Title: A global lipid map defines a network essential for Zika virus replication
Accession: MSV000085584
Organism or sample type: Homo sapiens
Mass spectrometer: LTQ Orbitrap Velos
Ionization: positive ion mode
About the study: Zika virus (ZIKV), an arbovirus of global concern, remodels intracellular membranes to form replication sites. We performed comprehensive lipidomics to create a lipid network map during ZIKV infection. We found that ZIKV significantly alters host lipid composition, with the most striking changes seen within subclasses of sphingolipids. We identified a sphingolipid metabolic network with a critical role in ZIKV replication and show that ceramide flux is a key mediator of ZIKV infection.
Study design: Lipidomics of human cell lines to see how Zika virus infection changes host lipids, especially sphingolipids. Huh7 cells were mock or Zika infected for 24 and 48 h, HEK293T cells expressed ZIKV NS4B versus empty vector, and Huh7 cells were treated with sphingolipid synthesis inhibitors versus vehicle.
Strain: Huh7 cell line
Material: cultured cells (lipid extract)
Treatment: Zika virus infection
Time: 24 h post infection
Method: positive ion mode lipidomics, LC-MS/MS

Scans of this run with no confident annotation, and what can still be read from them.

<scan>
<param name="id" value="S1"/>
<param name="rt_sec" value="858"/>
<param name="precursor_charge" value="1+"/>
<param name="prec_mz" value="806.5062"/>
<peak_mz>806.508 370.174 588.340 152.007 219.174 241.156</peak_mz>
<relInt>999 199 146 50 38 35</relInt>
<ion>"precursor" "C18H25N3NaO4+" "" "C3H3N3NaO3+" "C15H23O+" "C15H22NaO+"</ion>
</scan>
[M+Na]+ of C48H69N3O6; a weak lead is CC(C)Cc1cc(Cn2c(=O)n(Cc3cc(CC(C)C)c(O)c(C(C)(C)C)c3)c(=O)n(Cc3cc(CC(C)C)c(O)c(C(C)(C)C)c3)c2=O)cc(C(C)(C)C)c1O or something close to it. Class: Benzene and substituted derivatives.
Ranked candidates for C48H69N3O6 [M+Na]+: 30% Irganox 3114, CC(C)(C)c1cc(Cn2c(=O)n(Cc3cc(C(C)(C)C)c(O)c(C(C)(C)C)c3)c(=O)n(Cc3cc(C(C)(C)C)c(O)c(C(C)(C)C)c3)c2=O)cc(C(C)(C)C)c1O; 3% CC(C)Cc1cc(Cn2c(=O)n(Cc3cc(CC(C)C)c(O)c(C(C)(C)C)c3)c(=O)n(Cc3cc(CC(C)C)c(O)c(C(C)(C)C)c3)c2=O)cc(C(C)(C)C)c1O; 67% something else

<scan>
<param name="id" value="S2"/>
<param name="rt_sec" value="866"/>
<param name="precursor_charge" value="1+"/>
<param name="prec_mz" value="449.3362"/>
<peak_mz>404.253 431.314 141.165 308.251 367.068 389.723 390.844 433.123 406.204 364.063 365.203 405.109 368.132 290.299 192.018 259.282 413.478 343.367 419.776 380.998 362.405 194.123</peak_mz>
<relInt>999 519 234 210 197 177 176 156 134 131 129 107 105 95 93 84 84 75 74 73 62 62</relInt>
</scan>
Tentative composition C26H45N2O4+. This scan alone may not settle the call. Some main peaks are unassigned, so the spectrum may be mixed.

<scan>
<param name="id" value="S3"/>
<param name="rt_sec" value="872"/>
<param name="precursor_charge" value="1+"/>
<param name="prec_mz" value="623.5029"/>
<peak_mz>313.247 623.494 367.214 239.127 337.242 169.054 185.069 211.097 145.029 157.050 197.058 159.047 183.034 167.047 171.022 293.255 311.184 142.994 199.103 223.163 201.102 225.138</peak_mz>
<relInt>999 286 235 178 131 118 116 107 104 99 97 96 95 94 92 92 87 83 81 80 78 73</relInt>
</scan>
The ion is C41H67O4+. This scan alone may not settle the call. Some main peaks are unassigned, so the spectrum may be mixed.

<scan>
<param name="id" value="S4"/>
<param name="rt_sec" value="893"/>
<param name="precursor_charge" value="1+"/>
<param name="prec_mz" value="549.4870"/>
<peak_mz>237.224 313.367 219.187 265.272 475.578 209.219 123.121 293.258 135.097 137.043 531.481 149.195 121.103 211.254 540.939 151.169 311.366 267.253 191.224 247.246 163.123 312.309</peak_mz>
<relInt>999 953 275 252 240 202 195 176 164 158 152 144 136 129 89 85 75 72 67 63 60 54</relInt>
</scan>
The ion is C35H65O4+. This scan alone may not settle the call.

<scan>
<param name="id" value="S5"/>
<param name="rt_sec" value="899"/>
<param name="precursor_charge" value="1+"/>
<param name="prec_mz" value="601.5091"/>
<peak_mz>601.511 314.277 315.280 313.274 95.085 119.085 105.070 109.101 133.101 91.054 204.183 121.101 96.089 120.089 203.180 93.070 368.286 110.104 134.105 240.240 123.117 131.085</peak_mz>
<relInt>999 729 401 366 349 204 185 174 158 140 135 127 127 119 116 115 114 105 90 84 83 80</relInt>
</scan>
Low-mass fragments fit 133.101 C10H13+, 131.085 C10H11+, 123.117 C9H15+, 121.101 C9H13+, 119.085 C9H11+, 109.101 C8H13+, 105.070 C8H9+, 95.085 C7H11+, 93.070 C7H9+, 91.054 C7H7+. Often a marker: 91.054 (benzyl or tropylium); isomers are possible.

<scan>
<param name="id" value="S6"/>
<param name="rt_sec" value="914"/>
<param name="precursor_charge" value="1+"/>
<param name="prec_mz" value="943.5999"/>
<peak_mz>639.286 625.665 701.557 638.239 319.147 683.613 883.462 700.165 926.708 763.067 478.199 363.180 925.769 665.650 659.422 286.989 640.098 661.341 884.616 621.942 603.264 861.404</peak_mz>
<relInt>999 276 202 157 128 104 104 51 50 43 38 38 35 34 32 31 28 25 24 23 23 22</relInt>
<ion>"C27H48N2O13P+" "C45H85+" "" "" "" "" "" "" "" "" "" "" "" "" "" "" "" "" "" "" "" ""</ion>
</scan>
Tentative composition C49H88N2O13P+. Another ion of the same compound would help confirm this.

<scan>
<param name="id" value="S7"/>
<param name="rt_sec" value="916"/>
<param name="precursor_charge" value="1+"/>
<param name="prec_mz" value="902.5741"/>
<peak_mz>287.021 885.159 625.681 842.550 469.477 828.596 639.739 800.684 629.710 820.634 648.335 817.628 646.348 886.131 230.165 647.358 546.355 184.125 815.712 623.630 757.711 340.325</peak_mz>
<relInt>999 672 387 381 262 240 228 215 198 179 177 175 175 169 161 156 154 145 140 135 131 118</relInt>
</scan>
Tentative composition C47H85NO13P+.

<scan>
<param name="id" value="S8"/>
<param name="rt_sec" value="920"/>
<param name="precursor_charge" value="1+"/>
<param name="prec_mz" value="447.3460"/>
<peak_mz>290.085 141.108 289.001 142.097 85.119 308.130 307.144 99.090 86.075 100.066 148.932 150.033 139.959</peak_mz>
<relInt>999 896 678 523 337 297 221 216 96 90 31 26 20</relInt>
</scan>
Tentative composition C28H47O4+. This scan alone may not settle the call. Some main peaks are unassigned, so the spectrum may be mixed.

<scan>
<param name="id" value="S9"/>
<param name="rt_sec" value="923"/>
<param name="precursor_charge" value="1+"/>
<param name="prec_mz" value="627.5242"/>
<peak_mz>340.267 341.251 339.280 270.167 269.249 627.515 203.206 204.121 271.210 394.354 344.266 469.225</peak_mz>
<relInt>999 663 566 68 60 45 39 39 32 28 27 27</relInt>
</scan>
Tentative composition C41H69O4+. What was isolated is the M+2 isotope of that ion.

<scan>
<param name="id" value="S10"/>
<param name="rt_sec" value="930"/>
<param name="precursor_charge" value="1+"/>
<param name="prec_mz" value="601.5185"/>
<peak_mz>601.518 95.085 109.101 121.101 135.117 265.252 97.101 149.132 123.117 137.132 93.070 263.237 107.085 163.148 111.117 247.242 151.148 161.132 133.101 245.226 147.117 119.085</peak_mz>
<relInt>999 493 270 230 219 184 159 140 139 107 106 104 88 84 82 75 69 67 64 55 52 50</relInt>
<ion>"precursor" "C7H11+" "C8H13+" "C9H13+" "C10H15+" "C18H33O+" "C7H13+" "C11H17+" "C9H15+" "C10H17+" "C7H9+" "C18H31O+" "C8H11+" "C12H19+" "C8H15+" "C18H31+" "C11H19+" "C12H17+" "C10H13+" "C18H29+" "C11H15+" "C9H11+"</ion>
</scan>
C39H69O4+; most likely C39H70O5 as [M+H-H2O]+. No structure assigned.

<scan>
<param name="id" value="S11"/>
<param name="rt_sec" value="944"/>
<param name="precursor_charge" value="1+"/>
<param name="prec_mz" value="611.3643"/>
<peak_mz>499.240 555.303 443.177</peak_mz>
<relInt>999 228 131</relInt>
<ion>"C32H36O3P+" "C36H44O3P+ (loss of C4H8)" "C28H28O3P+"</ion>
</scan>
Tentative composition C40H52O3P+.
Ranked candidates for C40H51O3P [M+H]+: 10% CC(C)(C)c1ccc(OP(Oc2ccc(-c3ccccc3)cc2)Oc2ccc(C(C)(C)C)cc2C(C)(C)C)c(C(C)(C)C)c1 (in silico); 90% something else

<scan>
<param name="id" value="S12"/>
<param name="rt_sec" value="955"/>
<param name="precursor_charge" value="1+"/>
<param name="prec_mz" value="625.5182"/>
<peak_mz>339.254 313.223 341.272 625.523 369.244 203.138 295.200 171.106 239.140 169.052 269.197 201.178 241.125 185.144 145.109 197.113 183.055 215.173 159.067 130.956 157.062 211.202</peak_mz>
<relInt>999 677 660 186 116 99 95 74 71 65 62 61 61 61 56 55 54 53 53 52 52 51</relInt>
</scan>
The ion is C41H69O4+. This scan alone may not settle the call. Some main peaks are unassigned, so the spectrum may be mixed.

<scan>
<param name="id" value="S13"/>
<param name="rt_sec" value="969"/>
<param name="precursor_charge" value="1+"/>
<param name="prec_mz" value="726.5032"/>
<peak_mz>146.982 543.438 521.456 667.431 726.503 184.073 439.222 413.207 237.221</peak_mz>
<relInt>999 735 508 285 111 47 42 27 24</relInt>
<ion>"C2H5NaO4P+" "" "" "C35H65NaO8P+ (loss of C3H9N)" "precursor" "" "C21H37NaO6P+" "" ""</ion>
</scan>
C38H74NNaO8P+; most likely C38H74NO8P as [M+Na]+. No structure assigned.

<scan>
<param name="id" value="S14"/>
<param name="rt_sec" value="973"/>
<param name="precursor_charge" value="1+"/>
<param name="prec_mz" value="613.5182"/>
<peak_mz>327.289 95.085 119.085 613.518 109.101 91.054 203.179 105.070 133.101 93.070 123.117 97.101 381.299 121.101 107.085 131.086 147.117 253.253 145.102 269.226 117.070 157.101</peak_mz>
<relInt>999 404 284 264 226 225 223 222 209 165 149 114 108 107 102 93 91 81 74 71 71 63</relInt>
<ion>"C20H39O3+" "C7H11+" "C9H11+" "precursor" "C8H13+" "C7H7+" "C15H23+" "C8H9+" "C10H13+" "C7H9+" "C9H15+" "C7H13+" "C23H41O4+" "C9H13+" "C8H11+" "C10H11+" "C11H15+" "C17H33O+" "C11H13+" "C20H29+" "C9H9+" "C12H13+"</ion>
</scan>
Tentative composition C40H69O4+.

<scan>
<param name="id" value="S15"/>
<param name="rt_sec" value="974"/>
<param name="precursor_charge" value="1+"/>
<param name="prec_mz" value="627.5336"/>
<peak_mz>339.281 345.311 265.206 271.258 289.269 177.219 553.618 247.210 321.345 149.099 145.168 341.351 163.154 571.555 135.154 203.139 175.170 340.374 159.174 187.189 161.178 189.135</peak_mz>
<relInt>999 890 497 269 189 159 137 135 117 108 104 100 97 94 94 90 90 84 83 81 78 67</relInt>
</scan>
The ion is C41H71O4+. This scan alone may not settle the call. Some main peaks are unassigned, so the spectrum may be mixed.
